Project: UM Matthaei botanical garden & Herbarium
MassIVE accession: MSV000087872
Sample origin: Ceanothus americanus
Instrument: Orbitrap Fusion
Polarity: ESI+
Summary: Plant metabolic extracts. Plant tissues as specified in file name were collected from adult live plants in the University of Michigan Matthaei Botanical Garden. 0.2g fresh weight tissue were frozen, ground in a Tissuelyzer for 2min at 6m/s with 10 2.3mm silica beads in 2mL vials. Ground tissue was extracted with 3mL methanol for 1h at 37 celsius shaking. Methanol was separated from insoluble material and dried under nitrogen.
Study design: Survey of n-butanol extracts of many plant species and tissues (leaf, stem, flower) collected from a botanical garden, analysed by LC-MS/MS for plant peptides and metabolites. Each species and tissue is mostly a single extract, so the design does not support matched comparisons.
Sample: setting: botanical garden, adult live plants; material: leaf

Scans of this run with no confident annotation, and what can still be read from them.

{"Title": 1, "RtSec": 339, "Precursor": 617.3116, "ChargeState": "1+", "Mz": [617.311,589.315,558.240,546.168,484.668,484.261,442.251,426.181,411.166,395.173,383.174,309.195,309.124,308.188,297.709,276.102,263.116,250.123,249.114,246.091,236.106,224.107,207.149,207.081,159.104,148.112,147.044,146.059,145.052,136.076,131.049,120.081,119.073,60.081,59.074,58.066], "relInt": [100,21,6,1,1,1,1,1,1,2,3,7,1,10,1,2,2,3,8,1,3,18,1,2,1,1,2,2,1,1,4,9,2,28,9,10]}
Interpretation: Ion C38H41N4O4+, likely [M]+ of C38H41N4O4; structure open.
Assigned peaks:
  58.066: C3H8N+
  60.081: C3H10N+
  120.081: C8H10N+
  131.049: C9H7O+
  136.076: C8H10NO+
  146.059: C9H8NO+
  147.044: C9H7O2+
  207.081: C15H11O+
  207.149: C12H19N2O+
  224.107: C15H14NO+
  236.106: C16H14NO+
  246.091: C17H12NO+
  249.114: C15H13N4+
  250.123: C17H16NO+
  276.102: C18H14NO2+
  308.188: C20H24N2O+•
  309.124: C18H17N2O3+
  309.195: C20H25N2O+
  383.174: C25H23N2O2+
  395.173: C21H23N4O4+
  426.181: C26H24N3O3+
  484.261: C30H34N3O3+
  558.240: C35H32N3O4+
  589.315: C37H41N4O3+
  617.311: precursor
Ranked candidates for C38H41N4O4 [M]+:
  C[N+](C)(C)C(Cc1ccccc1)C(=O)NC1C(O)=NC(Cc2ccccc2)C(O)=NC=Cc2ccc(cc2)OC1c1ccccc1 (in silico) (0.10)
  none of these (0.90)

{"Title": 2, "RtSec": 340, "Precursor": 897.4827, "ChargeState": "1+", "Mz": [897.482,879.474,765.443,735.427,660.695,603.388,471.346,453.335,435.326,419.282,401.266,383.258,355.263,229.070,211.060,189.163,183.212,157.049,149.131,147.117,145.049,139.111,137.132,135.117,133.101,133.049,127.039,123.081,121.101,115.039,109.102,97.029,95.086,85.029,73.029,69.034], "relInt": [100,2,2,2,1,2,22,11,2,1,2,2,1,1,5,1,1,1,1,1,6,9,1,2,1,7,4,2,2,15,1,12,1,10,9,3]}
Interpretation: Ion C46H73O17+, likely [M+H]+ of C46H72O17; structure open.
Assigned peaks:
  69.034: C4H5O+
  73.029: C3H5O2+
  85.029: C4H5O2+
  95.086: C7H11+
  97.029: C5H5O2+
  109.102: C8H13+
  115.039: C5H7O3+
  121.101: C9H13+
  123.081: C8H11O+
  127.039: C6H7O3+
  133.049: C5H9O4+
  133.101: C10H13+
  135.117: C10H15+
  137.132: C10H17+
  139.111: C9H15O+
  145.049: C6H9O4+
  147.117: C11H15+
  157.049: C7H9O4+
  183.212: C13H27+
  211.060: C10H11O5+
  355.263: C24H35O2+
  383.258: C25H35O3+
  419.282: C25H39O5+
  435.326: C30H43O2+
  453.335: C30H45O3+
  471.346: C30H47O4+
  603.388: C35H55O8+
  765.443: C41H65O13+
  879.474: C46H71O16+
  897.482: precursor

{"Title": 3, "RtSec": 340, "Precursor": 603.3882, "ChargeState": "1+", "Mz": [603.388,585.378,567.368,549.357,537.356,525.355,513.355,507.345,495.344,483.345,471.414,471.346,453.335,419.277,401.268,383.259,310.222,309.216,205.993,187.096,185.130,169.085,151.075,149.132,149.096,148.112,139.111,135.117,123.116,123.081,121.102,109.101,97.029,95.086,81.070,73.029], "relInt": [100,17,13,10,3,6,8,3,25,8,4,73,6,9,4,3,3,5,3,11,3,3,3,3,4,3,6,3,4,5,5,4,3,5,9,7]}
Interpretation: Ion formula probably C35H55O8+.
Assigned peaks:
  73.029: C3H5O2+
  81.070: C6H9+
  95.086: C7H11+
  109.101: C8H13+
  121.102: C9H13+
  123.081: C8H11O+
  123.116: C9H15+
  135.117: C10H15+
  139.111: C9H15O+
  149.096: C10H13O+
  149.132: C11H17+
  187.096: C9H15O4+
  383.259: C25H35O3+
  401.268: C25H37O4+
  419.277: C25H39O5+
  453.335: C30H45O3+
  471.346: C30H47O4+
  507.345: C33H47O4+
  513.355: C32H49O5+
  525.355: C33H49O5+
  549.357: C35H49O5+
  567.368: C35H51O6+
  585.378: C35H53O7+
  603.388: precursor

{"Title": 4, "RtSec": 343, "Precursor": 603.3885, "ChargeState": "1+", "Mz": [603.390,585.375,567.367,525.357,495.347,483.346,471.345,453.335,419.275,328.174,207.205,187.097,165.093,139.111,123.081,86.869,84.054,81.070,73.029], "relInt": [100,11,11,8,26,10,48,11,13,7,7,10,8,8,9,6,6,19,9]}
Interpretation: Ion formula probably C35H55O8+.
Assigned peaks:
  73.029: C3H5O2+
  81.070: C6H9+
  123.081: C8H11O+
  139.111: C9H15O+
  187.097: C9H15O4+
  453.335: C30H45O3+
  471.345: C30H47O4+
  483.346: C31H47O4+
  495.347: C32H47O4+
  525.357: C33H49O5+
  567.367: C35H51O6+
  603.390: precursor

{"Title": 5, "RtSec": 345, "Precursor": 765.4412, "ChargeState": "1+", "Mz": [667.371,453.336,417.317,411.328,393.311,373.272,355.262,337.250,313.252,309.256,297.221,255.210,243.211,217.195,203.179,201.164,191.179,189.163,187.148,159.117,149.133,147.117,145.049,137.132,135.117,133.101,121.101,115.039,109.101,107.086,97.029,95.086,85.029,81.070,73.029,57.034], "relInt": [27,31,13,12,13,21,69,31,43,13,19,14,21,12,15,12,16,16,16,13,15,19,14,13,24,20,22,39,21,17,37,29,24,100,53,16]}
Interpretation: Ion C41H65O13+, likely [M+H]+ of C41H64O13; structure open.
Assigned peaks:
  57.034: C3H5O+
  73.029: C3H5O2+
  81.070: C6H9+
  85.029: C4H5O2+
  95.086: C7H11+
  97.029: C5H5O2+
  107.086: C8H11+
  109.101: C8H13+
  115.039: C5H7O3+
  121.101: C9H13+
  133.101: C10H13+
  135.117: C10H15+
  137.132: C10H17+
  145.049: C6H9O4+
  147.117: C11H15+
  149.133: C11H17+
  159.117: C12H15+
  187.148: C14H19+
  189.163: C14H21+
  191.179: C14H23+
  201.164: C15H21+
  203.179: C15H23+
  217.195: C16H25+
  243.211: C18H27+
  255.210: C19H27+
  297.221: C21H29O+
  313.252: C22H33O+
  355.262: C24H35O2+
  411.328: C28H43O2+
  417.317: C30H41O+
  453.336: C30H45O3+
  667.371: C35H55O12+

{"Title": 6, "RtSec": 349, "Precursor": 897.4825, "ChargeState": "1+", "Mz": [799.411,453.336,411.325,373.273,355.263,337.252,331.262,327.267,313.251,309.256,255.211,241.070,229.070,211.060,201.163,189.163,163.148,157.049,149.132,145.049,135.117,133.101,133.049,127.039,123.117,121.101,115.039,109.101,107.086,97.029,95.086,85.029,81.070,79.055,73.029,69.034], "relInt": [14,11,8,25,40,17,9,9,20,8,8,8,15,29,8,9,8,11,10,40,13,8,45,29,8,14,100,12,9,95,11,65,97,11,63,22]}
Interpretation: Ion C46H73O17+, likely [M+H]+ of C46H72O17; structure open.
Assigned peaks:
  69.034: C4H5O+
  73.029: C3H5O2+
  79.055: C6H7+
  81.070: C6H9+
  85.029: C4H5O2+
  95.086: C7H11+
  97.029: C5H5O2+
  107.086: C8H11+
  109.101: C8H13+
  115.039: C5H7O3+
  121.101: C9H13+
  123.117: C9H15+
  127.039: C6H7O3+
  133.049: C5H9O4+
  133.101: C10H13+
  135.117: C10H15+
  145.049: C6H9O4+
  149.132: C11H17+
  157.049: C7H9O4+
  163.148: C12H19+
  189.163: C14H21+
  201.163: C15H21+
  211.060: C10H11O5+
  229.070: C10H13O6+
  241.070: C11H13O6+
  255.211: C19H27+
  309.256: C23H33+
  313.251: C22H33O+
  327.267: C23H35O+
  331.262: C22H35O2+
  337.252: C24H33O+
  355.263: C24H35O2+
  373.273: C24H37O3+
  411.325: C28H43O2+
  453.336: C30H45O3+
  799.411: C40H63O16+

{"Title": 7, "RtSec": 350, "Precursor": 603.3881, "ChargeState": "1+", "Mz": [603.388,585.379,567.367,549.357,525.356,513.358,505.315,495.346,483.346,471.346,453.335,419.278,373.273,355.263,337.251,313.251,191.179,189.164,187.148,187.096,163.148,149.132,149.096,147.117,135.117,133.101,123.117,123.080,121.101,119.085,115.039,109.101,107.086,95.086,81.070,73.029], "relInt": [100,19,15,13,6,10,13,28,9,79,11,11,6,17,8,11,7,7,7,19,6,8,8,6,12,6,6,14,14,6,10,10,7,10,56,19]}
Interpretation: Ion formula probably C35H55O8+.
Assigned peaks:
  73.029: C3H5O2+
  81.070: C6H9+
  95.086: C7H11+
  107.086: C8H11+
  109.101: C8H13+
  115.039: C5H7O3+
  119.085: C9H11+
  121.101: C9H13+
  123.080: C8H11O+
  123.117: C9H15+
  133.101: C10H13+
  135.117: C10H15+
  147.117: C11H15+
  149.096: C10H13O+
  149.132: C11H17+
  163.148: C12H19+
  187.096: C9H15O4+
  187.148: C14H19+
  189.164: C14H21+
  191.179: C14H23+
  355.263: C24H35O2+
  373.273: C24H37O3+
  419.278: C25H39O5+
  453.335: C30H45O3+
  471.346: C30H47O4+
  483.346: C31H47O4+
  495.346: C32H47O4+
  505.315: C29H45O7+
  513.358: C32H49O5+
  525.356: C33H49O5+
  549.357: C35H49O5+
  567.367: C35H51O6+
  585.379: C35H53O7+
  603.388: precursor

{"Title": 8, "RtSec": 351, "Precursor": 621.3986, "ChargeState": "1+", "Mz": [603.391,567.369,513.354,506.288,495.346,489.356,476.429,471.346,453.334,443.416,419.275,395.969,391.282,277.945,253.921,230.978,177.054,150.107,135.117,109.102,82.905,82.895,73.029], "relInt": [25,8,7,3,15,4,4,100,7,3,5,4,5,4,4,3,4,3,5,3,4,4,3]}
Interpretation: Ion formula probably C35H57O9+.
Assigned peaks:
  135.117: C10H15+
  453.334: C30H45O3+
  471.346: C30H47O4+
  489.356: C30H49O5+
  495.346: C32H47O4+
  567.369: C35H51O6+
  603.391: C35H55O8+
Ranked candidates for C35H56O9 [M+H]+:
  Cimigenol 3-O-xylopyranoside, CC1CC2OC3(OC2C(C)(C)O)C1C1(C)CCC24CC25CCC(OC2OCC(O)C(O)C2O)C(C)(C)C5CCC4C1(C)C3O (0.21)
  none of these (0.79)

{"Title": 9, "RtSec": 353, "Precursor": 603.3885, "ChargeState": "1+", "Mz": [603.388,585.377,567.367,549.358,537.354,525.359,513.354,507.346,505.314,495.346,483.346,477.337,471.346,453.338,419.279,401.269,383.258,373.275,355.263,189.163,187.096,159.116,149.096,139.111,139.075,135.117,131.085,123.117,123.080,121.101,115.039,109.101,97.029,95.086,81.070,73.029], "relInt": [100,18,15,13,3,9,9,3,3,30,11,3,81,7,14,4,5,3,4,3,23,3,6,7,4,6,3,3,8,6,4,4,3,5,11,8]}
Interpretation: Ion formula probably C35H55O8+.
Assigned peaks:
  73.029: C3H5O2+
  81.070: C6H9+
  95.086: C7H11+
  97.029: C5H5O2+
  109.101: C8H13+
  115.039: C5H7O3+
  121.101: C9H13+
  123.080: C8H11O+
  135.117: C10H15+
  139.075: C8H11O2+
  139.111: C9H15O+
  149.096: C10H13O+
  187.096: C9H15O4+
  189.163: C14H21+
  355.263: C24H35O2+
  383.258: C25H35O3+
  401.269: C25H37O4+
  419.279: C25H39O5+
  453.338: C30H45O3+
  471.346: C30H47O4+
  483.346: C31H47O4+
  495.346: C32H47O4+
  507.346: C33H47O4+
  525.359: C33H49O5+
  549.358: C35H49O5+
  567.367: C35H51O6+
  585.377: C35H53O7+
  603.388: precursor

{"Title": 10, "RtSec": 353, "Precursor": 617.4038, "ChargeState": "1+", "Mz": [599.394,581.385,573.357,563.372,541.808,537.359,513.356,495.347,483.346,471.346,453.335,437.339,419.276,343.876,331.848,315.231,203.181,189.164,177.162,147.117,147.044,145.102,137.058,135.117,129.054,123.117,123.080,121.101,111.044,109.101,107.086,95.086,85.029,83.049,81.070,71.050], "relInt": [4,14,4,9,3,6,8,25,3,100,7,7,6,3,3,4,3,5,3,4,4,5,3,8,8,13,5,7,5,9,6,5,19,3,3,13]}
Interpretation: Ion C36H57O8+, likely [M+H]+ of C36H56O8; structure open.
Assigned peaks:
  71.050: C4H7O+
  85.029: C4H5O2+
  95.086: C7H11+
  107.086: C8H11+
  109.101: C8H13+
  111.044: C6H7O2+
  121.101: C9H13+
  123.080: C8H11O+
  123.117: C9H15+
  129.054: C6H9O3+
  135.117: C10H15+
  145.102: C11H13+
  147.044: C9H7O2+
  189.164: C14H21+
  315.231: C21H31O2+
  453.335: C30H45O3+
  471.346: C30H47O4+
  495.347: C32H47O4+
  513.356: C32H49O5+
  537.359: C34H49O5+
  563.372: C36H51O5+
  581.385: C36H53O6+
  599.394: C36H55O7+
Ranked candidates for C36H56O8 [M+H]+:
  CC1(C(=O)O)CCC2(C)CCC3(C)C(=CC(=O)C4C5(C)CCC(OC6CC(O)C(O)C(CO)O6)C(C)(C)C5CCC43C)C2C1 (0.20)
  none of these (0.80)

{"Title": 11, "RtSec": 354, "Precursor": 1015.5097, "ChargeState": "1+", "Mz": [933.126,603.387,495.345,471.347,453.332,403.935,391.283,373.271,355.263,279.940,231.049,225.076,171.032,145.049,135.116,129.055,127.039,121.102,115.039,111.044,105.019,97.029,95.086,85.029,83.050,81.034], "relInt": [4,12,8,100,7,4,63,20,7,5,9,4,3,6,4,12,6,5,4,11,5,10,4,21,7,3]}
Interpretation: Ion formula probably C50H79O21+.
Assigned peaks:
  83.050: C5H7O+
  85.029: C4H5O2+
  97.029: C5H5O2+
  105.019: C3H5O4+
  111.044: C6H7O2+
  115.039: C5H7O3+
  121.102: C9H13+
  127.039: C6H7O3+
  129.055: C6H9O3+
  145.049: C6H9O4+
  231.049: C9H11O7+
  355.263: C24H35O2+
  391.283: C24H39O4+
  471.347: C30H47O4+
  603.387: C35H55O8+

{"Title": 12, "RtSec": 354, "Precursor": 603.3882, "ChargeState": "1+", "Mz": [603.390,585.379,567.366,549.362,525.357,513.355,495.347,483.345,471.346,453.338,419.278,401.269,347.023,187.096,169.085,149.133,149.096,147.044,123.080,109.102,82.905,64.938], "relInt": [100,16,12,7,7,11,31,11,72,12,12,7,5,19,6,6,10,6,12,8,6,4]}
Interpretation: Ion formula probably C35H55O8+.
Assigned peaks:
  109.102: C8H13+
  123.080: C8H11O+
  147.044: C9H7O2+
  149.096: C10H13O+
  149.133: C11H17+
  169.085: C9H13O3+
  187.096: C9H15O4+
  401.269: C25H37O4+
  419.278: C25H39O5+
  453.338: C30H45O3+
  471.346: C30H47O4+
  483.345: C31H47O4+
  495.347: C32H47O4+
  525.357: C33H49O5+
  567.366: C35H51O6+
  585.379: C35H53O7+
  603.390: precursor

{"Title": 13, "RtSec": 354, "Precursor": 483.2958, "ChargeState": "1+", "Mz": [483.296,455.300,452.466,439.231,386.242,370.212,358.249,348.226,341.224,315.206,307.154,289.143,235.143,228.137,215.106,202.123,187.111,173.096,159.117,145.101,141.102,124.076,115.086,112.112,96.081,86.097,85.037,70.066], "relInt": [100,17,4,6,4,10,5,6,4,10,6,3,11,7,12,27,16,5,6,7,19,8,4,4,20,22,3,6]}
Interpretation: Ion C27H39N4O4+, likely [M+H]+ of C27H38N4O4; structure open.
Assigned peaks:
  70.066: C4H8N+
  86.097: C5H12N+
  96.081: C6H10N+
  112.112: C7H14N+
  115.086: C5H11N2O+
  124.076: C7H10NO+
  141.102: C7H13N2O+
  145.101: C11H13+
  159.117: C12H15+
  173.096: C12H13O+
  187.111: C13H15O+
  202.123: C13H16NO+
  215.106: C14H15O2+
  289.143: C17H21O4+
  307.154: C15H21N3O4+•
  315.206: C19H27N2O2+
  341.224: C21H29N2O2+
  358.249: C21H32N3O2+
  370.212: C21H28N3O3+
  455.300: C26H39N4O3+
  483.296: precursor

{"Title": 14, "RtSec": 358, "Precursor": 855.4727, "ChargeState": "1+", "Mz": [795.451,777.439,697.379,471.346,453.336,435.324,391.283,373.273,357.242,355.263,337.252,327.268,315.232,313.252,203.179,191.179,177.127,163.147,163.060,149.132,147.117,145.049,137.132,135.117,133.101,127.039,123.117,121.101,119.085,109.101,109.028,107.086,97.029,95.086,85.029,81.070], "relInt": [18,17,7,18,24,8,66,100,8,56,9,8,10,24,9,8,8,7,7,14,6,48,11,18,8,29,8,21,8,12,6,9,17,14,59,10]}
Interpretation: Ion formula probably C44H71O16+.
Assigned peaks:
  81.070: C6H9+
  85.029: C4H5O2+
  95.086: C7H11+
  97.029: C5H5O2+
  107.086: C8H11+
  109.028: C6H5O2+
  109.101: C8H13+
  119.085: C9H11+
  121.101: C9H13+
  123.117: C9H15+
  127.039: C6H7O3+
  133.101: C10H13+
  135.117: C10H15+
  137.132: C10H17+
  145.049: C6H9O4+
  147.117: C11H15+
  149.132: C11H17+
  163.060: C6H11O5+
  177.127: C12H17O+
  191.179: C14H23+
  203.179: C15H23+
  313.252: C22H33O+
  315.232: C21H31O2+
  327.268: C23H35O+
  337.252: C24H33O+
  355.263: C24H35O2+
  357.242: C23H33O3+
  373.273: C24H37O3+
  391.283: C24H39O4+
  435.324: C30H43O2+
  453.336: C30H45O3+
  471.346: C30H47O4+
  697.379: C36H57O13+
  777.439: C42H65O13+
  795.451: C42H67O14+

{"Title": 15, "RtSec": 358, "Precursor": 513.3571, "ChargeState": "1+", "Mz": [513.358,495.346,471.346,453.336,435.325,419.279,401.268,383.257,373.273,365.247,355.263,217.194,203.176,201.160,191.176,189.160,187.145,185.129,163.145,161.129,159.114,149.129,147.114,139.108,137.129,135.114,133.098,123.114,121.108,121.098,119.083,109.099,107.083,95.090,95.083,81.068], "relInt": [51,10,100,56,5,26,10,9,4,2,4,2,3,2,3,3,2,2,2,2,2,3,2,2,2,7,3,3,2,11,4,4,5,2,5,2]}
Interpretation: Ion formula probably C32H49O5+.
Assigned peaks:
  373.273: C24H37O3+
  383.257: C25H35O3+
  401.268: C25H37O4+
  419.279: C25H39O5+
  435.325: C30H43O2+
  453.336: C30H45O3+
  471.346: C30H47O4+
  495.346: C32H47O4+
  513.358: precursor

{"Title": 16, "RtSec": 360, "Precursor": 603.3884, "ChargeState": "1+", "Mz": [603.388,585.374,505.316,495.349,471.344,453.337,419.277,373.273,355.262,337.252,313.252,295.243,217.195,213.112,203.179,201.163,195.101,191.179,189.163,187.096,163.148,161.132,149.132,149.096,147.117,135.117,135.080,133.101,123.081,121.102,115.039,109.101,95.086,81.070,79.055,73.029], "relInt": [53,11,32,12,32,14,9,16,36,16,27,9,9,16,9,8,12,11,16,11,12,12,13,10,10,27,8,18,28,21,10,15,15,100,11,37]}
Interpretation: Ion formula probably C35H55O8+.
Assigned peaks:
  73.029: C3H5O2+
  79.055: C6H7+
  81.070: C6H9+
  95.086: C7H11+
  109.101: C8H13+
  115.039: C5H7O3+
  121.102: C9H13+
  123.081: C8H11O+
  133.101: C10H13+
  135.080: C9H11O+
  135.117: C10H15+
  147.117: C11H15+
  149.096: C10H13O+
  149.132: C11H17+
  161.132: C12H17+
  163.148: C12H19+
  187.096: C9H15O4+
  189.163: C14H21+
  191.179: C14H23+
  195.101: C11H15O3+
  203.179: C15H23+
  213.112: C11H17O4+
  217.195: C16H25+
  295.243: C22H31+
  313.252: C22H33O+
  337.252: C24H33O+
  355.262: C24H35O2+
  373.273: C24H37O3+
  453.337: C30H45O3+
  495.349: C32H47O4+
  505.316: C29H45O7+
  603.388: precursor
